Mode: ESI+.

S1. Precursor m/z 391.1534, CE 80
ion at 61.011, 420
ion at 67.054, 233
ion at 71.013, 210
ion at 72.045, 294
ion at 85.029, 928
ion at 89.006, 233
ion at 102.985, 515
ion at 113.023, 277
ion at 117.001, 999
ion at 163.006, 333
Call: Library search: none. Ranked ion formulas (unconfirmed): C16H27N2O7S+ (92% of fragment height). Low-mass fragments fit 113.023 C5H5O3+, 85.029 C4H5O2+, 72.045 C3H6NO+, 71.013 C3H3O2+, 67.054 C5H7+.

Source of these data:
Organism listed for the study: Homo sapiens
Title: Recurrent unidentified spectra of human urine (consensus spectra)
